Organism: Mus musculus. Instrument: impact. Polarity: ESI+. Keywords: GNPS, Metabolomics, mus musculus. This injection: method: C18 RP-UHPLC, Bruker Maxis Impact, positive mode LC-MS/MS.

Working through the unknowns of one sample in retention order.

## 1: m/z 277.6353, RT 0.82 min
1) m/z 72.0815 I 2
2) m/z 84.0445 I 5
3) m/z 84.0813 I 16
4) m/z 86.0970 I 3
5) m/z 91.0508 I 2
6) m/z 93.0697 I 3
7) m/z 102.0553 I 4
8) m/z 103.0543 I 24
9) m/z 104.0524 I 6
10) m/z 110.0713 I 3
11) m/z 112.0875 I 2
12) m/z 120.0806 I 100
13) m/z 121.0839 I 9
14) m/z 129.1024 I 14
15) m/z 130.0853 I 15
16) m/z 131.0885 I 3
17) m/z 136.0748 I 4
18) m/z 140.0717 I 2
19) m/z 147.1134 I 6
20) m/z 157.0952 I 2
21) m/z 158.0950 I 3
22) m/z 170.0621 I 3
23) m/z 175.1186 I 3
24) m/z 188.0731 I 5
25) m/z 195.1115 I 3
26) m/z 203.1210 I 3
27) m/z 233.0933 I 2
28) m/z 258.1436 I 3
Unknown.

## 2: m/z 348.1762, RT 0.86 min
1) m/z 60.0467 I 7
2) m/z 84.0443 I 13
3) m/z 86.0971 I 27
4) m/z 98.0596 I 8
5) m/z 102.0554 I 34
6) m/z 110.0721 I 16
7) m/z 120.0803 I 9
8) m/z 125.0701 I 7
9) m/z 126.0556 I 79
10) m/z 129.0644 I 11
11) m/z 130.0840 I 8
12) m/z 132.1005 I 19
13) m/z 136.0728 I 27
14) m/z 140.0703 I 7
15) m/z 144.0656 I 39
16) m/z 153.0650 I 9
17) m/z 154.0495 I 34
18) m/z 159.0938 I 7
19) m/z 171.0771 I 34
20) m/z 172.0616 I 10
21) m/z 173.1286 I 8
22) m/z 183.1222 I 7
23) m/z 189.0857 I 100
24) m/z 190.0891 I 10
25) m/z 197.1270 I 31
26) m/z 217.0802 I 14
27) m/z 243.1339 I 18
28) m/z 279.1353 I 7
Composition C14H26N3O7+; not identified further. (p = 0.99).
Peak formulas, by exact mass: m/z 84.0443 C4H6NO+; m/z 86.0971 C5H12N+; m/z 98.0596 C5H8NO+; m/z 102.0554 C4H8NO2+; m/z 110.0721 C5H8N3+; m/z 125.0701 C6H9N2O+; m/z 126.0556 C6H8NO2+; m/z 140.0703 C7H10NO2+; m/z 144.0656 C6H10NO3+; m/z 153.0650 C7H9N2O2+; m/z 154.0495 C7H8NO3+; m/z 171.0771 C7H11N2O3+; m/z 173.1286 C8H17N2O2+; m/z 243.1339 C11H19N2O4+

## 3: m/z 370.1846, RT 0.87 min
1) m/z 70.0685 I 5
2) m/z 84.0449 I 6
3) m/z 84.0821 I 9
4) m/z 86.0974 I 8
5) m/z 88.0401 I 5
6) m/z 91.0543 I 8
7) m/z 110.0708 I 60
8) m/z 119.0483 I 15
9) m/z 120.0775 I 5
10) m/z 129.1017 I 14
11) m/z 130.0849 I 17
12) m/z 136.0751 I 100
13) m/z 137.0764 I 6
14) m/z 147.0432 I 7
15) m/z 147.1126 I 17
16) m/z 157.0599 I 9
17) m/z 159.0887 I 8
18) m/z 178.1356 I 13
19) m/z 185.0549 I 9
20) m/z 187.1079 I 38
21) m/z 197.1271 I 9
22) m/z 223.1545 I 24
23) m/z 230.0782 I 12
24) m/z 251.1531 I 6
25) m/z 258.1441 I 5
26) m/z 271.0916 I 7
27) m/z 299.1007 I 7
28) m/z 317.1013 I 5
Small ions: 157.0599 C6H9N2O3+, 110.0708 C5H8N3+, 91.0543 C7H7+, 84.0449 C4H6NO+.

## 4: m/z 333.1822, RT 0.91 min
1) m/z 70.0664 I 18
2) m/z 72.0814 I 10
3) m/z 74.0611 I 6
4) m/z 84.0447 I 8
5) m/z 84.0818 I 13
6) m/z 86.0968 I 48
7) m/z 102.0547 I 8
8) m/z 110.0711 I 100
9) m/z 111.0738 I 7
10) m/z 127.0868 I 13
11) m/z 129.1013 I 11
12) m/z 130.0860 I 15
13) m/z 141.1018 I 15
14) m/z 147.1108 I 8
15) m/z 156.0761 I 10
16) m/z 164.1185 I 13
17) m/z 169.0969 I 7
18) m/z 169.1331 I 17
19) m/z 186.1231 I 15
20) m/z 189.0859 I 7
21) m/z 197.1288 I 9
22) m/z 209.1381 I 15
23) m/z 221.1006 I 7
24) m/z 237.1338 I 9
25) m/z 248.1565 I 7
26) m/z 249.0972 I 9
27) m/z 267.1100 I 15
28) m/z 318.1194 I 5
Small ions: 169.0969 C8H13N2O2+, 130.0860 C6H12NO2+, 127.0868 C6H11N2O+, 110.0711 C5H8N3+, 102.0547 C4H8NO2+, 86.0968 C5H12N+, 84.0447 C4H6NO+, 72.0814 C4H10N+.

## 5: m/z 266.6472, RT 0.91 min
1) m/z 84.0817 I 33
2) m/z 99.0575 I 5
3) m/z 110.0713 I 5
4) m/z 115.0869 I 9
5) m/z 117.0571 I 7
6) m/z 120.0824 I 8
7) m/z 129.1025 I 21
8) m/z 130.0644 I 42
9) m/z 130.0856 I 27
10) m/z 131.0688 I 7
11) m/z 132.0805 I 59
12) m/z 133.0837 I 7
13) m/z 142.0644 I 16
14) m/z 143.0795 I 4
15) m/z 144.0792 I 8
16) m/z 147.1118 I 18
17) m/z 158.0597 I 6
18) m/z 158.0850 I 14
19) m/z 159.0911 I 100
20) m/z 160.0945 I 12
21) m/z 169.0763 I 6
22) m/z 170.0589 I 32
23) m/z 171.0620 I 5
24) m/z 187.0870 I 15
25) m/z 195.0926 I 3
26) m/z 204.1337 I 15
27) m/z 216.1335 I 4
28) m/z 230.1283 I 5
Not annotated.

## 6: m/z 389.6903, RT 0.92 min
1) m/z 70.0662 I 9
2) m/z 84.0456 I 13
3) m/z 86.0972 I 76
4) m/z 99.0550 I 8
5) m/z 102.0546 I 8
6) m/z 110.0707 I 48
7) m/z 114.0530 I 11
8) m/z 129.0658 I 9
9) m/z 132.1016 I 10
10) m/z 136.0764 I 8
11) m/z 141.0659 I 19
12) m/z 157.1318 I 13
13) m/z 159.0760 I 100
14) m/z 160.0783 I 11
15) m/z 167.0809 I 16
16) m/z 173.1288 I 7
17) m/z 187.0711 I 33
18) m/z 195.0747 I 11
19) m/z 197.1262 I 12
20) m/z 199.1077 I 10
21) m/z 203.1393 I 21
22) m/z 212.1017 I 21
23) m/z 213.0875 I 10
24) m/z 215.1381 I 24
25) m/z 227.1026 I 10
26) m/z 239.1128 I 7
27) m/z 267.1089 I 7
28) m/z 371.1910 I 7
Small ions: 159.0760 C6H11N2O3+, 141.0659 C6H9N2O2+, 132.1016 C6H14NO2+, 129.0658 C5H9N2O2+, 110.0707 C5H8N3+, 102.0546 C4H8NO2+, 99.0550 C4H7N2O+.

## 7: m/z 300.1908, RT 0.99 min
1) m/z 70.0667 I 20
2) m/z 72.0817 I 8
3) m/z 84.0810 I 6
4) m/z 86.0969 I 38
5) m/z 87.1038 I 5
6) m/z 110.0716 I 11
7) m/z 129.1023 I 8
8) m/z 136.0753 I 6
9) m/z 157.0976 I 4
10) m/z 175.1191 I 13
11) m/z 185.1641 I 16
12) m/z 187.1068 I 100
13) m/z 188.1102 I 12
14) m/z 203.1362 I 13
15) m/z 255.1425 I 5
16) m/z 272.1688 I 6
Ion C14H26N3O4+, likely [M+H]+ of C14H25N3O4; structure open. (p = 0.94).
Structure candidates for C14H25N3O4 [M+H]+, most likely first: Ile-Pro-Ala, CCC(C)C(N)C(=O)N1CCCC1C(=O)NC(C)C(=O)O (0.16); Leu-Pro-Ala, CC(C)CC(N)C(=O)N1CCCC1C(=O)NC(C)C(=O)O (0.11); not listed (0.73)
Peak formulas, by exact mass: m/z 72.0817 C4H10N+; m/z 84.0810 C5H10N+; m/z 86.0969 C5H12N+; m/z 110.0716 C5H8N3+; m/z 136.0753 C8H10NO+; m/z 157.0976 C7H13N2O2+; m/z 185.1641 C10H21N2O+; m/z 187.1068 C8H15N2O3+

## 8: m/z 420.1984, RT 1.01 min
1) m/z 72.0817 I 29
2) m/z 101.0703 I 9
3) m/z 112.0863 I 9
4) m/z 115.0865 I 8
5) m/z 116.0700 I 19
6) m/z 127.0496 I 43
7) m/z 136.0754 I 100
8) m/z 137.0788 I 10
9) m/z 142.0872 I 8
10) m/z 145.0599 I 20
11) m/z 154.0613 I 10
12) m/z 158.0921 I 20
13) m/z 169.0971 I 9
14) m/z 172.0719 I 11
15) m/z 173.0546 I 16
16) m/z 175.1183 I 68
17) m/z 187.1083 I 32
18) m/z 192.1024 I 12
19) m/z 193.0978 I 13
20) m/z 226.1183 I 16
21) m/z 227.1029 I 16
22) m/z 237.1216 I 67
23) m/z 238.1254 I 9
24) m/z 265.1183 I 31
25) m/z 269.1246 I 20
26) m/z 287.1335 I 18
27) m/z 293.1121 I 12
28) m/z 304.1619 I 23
Small ions: 169.0971 C8H13N2O2+, 158.0921 C6H12N3O2+, 136.0754 C8H10NO+, 127.0496 C5H7N2O2+, 116.0700 C5H10NO2+, 115.0865 C5H11N2O+, 112.0863 C5H10N3+, 101.0703 C4H9N2O+.

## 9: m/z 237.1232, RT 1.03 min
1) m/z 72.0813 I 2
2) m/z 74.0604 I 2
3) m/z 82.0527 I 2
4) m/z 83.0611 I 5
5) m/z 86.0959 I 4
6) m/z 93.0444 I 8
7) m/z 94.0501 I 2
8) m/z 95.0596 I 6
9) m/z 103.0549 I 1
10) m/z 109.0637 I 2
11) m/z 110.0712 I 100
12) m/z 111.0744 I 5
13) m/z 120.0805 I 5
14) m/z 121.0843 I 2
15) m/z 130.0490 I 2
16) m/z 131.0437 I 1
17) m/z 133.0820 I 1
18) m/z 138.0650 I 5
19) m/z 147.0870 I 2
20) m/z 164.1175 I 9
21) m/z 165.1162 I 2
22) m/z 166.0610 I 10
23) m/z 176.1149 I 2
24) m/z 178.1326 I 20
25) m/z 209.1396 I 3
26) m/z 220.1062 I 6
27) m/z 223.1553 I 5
Ion C12H17N2O3+, likely [M+H]+ of C12H16N2O3; structure open.

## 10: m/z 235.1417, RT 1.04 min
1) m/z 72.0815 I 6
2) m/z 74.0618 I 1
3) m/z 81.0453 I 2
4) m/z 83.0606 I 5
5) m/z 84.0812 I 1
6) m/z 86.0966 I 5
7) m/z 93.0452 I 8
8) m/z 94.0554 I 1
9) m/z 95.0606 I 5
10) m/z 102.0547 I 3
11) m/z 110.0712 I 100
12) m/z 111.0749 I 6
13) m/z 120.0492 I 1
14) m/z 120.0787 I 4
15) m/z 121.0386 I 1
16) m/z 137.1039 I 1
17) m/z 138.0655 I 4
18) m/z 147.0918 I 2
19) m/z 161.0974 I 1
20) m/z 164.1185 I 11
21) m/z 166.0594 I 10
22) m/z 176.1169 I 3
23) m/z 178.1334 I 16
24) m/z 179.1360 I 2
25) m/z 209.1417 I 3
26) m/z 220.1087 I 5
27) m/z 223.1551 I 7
Small ions: 95.0606 C5H7N2+, 86.0966 C5H12N+, 83.0606 C4H7N2+.

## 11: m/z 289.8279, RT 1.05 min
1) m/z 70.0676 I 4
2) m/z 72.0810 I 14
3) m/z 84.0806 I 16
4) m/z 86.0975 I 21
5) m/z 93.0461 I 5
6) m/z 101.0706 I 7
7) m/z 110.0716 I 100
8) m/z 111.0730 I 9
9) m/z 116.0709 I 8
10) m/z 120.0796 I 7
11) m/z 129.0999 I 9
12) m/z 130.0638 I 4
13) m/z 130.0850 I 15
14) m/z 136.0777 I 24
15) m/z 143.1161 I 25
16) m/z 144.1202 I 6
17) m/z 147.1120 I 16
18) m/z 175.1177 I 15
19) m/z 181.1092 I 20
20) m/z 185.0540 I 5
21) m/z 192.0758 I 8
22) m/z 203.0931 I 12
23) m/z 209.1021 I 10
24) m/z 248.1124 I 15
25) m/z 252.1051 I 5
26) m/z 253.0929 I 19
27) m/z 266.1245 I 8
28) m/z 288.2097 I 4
Small ions: 84.0806 C5H10N+, 72.0810 C4H10N+.

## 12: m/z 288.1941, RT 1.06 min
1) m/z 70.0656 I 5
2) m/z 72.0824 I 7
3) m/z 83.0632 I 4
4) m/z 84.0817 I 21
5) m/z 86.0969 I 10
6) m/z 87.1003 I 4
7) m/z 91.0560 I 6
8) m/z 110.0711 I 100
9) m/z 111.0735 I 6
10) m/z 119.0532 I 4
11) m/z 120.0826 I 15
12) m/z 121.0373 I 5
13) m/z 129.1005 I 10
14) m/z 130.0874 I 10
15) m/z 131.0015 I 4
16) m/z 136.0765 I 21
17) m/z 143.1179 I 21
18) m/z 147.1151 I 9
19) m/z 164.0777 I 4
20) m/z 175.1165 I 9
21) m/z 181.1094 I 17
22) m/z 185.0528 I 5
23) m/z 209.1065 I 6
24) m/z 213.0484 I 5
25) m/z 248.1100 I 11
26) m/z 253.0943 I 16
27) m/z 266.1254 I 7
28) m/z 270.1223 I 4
Small ions: 110.0711 C5H8N3+, 86.0969 C5H12N+, 70.0656 C4H8N+.

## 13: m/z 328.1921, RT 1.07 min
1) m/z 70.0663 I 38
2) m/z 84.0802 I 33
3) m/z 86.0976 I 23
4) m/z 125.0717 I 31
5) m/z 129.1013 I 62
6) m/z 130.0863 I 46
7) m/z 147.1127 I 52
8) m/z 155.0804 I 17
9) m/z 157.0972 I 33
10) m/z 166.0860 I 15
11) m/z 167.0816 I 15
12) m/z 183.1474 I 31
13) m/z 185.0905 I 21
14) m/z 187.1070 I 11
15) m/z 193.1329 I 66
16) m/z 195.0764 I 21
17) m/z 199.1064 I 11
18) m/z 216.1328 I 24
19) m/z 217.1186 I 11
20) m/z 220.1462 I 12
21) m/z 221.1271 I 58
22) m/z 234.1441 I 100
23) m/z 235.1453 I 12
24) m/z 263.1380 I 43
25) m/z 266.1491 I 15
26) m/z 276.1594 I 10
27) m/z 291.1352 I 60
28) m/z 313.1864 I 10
Small ions: 130.0863 C6H12NO2+, 84.0802 C5H10N+.

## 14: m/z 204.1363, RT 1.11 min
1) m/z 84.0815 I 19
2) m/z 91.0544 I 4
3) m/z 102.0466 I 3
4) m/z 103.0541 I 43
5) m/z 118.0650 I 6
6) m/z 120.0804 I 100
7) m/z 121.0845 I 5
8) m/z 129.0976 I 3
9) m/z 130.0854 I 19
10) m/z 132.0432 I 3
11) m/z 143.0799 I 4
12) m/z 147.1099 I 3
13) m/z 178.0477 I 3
Small ions: 118.0650 C8H8N+, 103.0541 C8H7+.

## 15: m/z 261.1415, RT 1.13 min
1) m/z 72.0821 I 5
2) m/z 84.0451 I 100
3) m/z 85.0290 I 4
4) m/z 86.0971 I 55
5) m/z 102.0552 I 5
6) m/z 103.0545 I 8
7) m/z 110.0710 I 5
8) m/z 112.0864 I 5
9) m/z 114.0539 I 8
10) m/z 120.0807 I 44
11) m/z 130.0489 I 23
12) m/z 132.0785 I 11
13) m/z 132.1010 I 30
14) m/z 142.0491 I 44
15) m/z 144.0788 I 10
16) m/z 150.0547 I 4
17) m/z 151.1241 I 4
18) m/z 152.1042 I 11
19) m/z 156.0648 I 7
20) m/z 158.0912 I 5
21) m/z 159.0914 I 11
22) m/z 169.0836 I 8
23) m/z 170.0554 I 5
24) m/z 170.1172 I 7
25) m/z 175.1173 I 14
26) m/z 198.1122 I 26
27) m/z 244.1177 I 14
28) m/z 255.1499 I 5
Small ions: 159.0914 C10H11N2+, 112.0864 C5H10N3+, 103.0545 C8H7+.

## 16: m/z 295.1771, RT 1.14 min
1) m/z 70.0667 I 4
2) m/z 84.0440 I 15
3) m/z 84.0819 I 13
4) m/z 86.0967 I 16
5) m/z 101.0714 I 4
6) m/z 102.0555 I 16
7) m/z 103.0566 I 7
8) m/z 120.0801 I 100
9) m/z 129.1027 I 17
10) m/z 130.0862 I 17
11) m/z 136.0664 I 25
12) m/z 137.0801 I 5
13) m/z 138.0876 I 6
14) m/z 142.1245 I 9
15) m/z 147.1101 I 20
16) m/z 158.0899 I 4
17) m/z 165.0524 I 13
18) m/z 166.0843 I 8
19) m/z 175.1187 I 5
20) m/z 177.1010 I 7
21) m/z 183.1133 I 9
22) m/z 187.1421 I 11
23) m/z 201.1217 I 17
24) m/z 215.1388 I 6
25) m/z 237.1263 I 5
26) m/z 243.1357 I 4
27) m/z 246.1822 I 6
Formula candidates: C14H23N4O3+ (54% of fragment height). Small ions: 130.0862 C6H12NO2+, 102.0555 C4H8NO2+, 86.0967 C5H12N+, 84.0440 C4H6NO+.

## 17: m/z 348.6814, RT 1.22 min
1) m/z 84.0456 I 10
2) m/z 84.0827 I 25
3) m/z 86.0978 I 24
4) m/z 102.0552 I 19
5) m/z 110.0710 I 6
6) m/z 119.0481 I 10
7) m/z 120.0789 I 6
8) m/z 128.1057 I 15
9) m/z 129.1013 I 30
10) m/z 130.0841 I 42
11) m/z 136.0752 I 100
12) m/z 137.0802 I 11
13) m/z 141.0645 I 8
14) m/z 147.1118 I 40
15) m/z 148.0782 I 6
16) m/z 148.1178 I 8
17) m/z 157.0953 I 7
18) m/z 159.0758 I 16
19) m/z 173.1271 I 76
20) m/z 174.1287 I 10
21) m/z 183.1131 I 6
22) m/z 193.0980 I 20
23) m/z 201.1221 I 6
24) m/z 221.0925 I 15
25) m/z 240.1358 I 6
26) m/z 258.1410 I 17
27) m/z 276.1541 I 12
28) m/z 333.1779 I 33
Small ions: 110.0710 C5H8N3+, 102.0552 C4H8NO2+.

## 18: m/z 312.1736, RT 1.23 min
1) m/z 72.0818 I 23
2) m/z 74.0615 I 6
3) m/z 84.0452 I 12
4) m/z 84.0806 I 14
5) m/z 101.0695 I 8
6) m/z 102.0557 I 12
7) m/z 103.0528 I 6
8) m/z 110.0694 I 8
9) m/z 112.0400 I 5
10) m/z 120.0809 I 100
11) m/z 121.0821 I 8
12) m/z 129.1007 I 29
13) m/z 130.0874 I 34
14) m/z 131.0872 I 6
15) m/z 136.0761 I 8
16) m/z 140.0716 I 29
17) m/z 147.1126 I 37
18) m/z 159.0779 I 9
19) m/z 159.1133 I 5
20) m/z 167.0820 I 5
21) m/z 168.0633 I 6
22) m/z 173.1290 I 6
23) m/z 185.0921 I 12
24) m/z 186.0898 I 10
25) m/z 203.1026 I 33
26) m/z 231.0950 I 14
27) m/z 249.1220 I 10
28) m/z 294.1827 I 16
Small ions: 136.0761 C8H10NO+, 84.0806 C5H10N+.

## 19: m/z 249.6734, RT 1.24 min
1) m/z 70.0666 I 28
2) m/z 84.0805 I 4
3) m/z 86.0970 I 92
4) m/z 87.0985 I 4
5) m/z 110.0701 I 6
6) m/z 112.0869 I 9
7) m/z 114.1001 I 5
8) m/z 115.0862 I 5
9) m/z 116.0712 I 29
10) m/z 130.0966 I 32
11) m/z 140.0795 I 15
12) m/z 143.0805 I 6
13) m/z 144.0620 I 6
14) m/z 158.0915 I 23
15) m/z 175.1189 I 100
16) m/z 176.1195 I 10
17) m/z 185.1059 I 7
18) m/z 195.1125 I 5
Not annotated.
